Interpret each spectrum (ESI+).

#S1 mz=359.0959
91.056=6.34% (C7H7+)
109.028=4.16% (C6H5O2+)
119.049=26.59% (C8H7O+)
147.044=100.00% (C9H7O2+)
148.047=9.62%
151.042=10.56%
178.052=3.10%
199.060=3.01%
227.058=6.46% (C10H11O6+)
273.097=10.21% (C12H17O7+ loss of C3H2O3)
275.110=4.37%
315.105=29.49%
316.108=3.60%
317.122=16.37%
359.095=11.18% (C15H19O10+ precursor)
Result: Ion formula probably C15H19O10+. A better scan would help confirm this. tR 0.9 min.
Possible structures for C15H18O10 [M+H]+ (probability): O=C(C=Cc1ccc(O)c(O)c1)OC(C(=O)O)C(O)C(O)C(O)CO (in silico): 0.07; O=C(C=Cc1ccc(O)c(O)c1)OC(=O)C(O)C(O)C(O)C(O)CO: 0.06; O=C(C=Cc1ccc(O)c(O)c1)OCC(O)C(O)C(O)C(O)C(=O)O (in silico): 0.04; none of these: 0.83

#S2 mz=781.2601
97.029=23.34% (C5H5O2+)
99.044=3.72%
115.040=28.17% (C5H7O3+)
117.055=5.79% (C5H9O3+)
133.050=4.44% (C5H9O4+)
135.066=24.82% (C5H11O4+)
153.076=100.00% (C5H13O5+)
154.079=5.09%
157.050=17.99% (C7H9O4+)
163.061=3.55%
173.045=3.02%
175.061=42.11% (C7H11O5+)
176.064=3.88%
211.060=10.87% (C10H11O5+)
217.071=6.72% (C9H13O6+)
229.072=6.90% (C10H13O6+)
231.088=3.63%
255.050=14.38% (C11H11O7+)
265.092=3.03%
269.066=3.98%
285.118=4.71% (C10H21O9+)
287.076=3.45%
307.105=4.96% (C12H19O9+)
325.113=5.14% (C12H21O10+)
365.108=3.85%
Result: Ion formula probably C29H49O24+. tR 0.4 min.

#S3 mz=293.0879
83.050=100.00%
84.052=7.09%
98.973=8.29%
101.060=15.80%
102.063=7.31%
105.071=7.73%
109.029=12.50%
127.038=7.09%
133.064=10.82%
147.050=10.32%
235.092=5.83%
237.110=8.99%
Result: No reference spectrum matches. Candidate ion formulas, none certain: C11H17O9+ (61% of fragment height). If right, neutral C11H16O9, [M+H]+. Under C11H17O9+: assigned ions: 133.064 C9H9O+, 127.038 C6H7O3+, 109.029 C6H5O2+, 105.071 C8H9+, 101.060 C5H9O2+, 83.050 C5H7O+. tR 1.1 min.

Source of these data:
Source given for the study: food metagenome
Instrument: maXis
Study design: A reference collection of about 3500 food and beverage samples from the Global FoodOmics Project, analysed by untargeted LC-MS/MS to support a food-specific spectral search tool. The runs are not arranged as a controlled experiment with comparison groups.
Extract: ethanol
Method: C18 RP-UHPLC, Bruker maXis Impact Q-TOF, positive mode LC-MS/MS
Material: food and beverage
Study: Global Foodomics dataset 3500
